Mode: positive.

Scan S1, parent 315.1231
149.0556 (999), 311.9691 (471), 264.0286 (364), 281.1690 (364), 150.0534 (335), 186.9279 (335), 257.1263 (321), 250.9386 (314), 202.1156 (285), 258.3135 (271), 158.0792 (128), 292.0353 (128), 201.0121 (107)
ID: Ion formula probably C18H19O5+. A better scan would help confirm this. Some main peaks are unassigned, so the spectrum may be mixed. RT 3.2 min.

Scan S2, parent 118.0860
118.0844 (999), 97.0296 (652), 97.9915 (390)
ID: The ion is C5H12NO2+. RT 2.4 min.

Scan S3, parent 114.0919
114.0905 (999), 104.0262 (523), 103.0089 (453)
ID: Ion formula probably C6H12NO+. A better scan would help confirm this. RT 3.0 min.

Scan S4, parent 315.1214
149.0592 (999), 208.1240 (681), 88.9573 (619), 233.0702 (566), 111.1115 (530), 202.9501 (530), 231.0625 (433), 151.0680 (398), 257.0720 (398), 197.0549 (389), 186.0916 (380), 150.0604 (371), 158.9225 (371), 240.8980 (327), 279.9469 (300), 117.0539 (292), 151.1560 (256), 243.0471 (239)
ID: Ion formula probably C18H19O5+. A better scan would help confirm this. Some main peaks are unassigned, so the spectrum may be mixed. RT 2.9 min.

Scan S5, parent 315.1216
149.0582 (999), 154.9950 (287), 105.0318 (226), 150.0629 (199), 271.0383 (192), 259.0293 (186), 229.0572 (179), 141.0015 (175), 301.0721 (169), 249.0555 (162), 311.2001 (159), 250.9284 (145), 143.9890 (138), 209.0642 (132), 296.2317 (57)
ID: Ion formula probably C18H19O5+. Some main peaks are unassigned, so the spectrum may be mixed. RT 2.6 min.

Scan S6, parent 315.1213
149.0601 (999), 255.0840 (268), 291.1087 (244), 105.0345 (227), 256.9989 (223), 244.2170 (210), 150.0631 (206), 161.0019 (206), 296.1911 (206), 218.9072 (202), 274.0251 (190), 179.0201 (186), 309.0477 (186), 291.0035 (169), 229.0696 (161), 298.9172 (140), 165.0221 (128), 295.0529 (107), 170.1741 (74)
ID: [M+H]+ of C18H18O5; best candidate, uncertain: Diethylene glycol dibenzoate, O=C(OCCOCCOC(=O)c1ccccc1)c1ccccc1. Some main peaks are unassigned, so the spectrum may be mixed. RT 3.3 min.

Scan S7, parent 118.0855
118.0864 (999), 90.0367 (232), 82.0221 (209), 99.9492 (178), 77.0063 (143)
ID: Ion formula probably C5H12NO2+. RT 2.7 min.

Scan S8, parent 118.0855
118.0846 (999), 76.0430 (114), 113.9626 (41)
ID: Ion formula probably C5H12NO2+. A better scan would help confirm this. RT 3.3 min.

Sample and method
MS platform: maXis
Study design: Forensic study of skin chemistry from swabs of volunteers' hands (fingers and palm) and of their personal objects such as phones, keys and wallets. Samples come from many healthy volunteers, analysed by LC-MS/MS.
Sample metadata: run type: blank; method: C18 reverse phase, ESI positive, maXis Impact HD
Title: Forensic study, swabs of hands and objects, 80 volunteers.
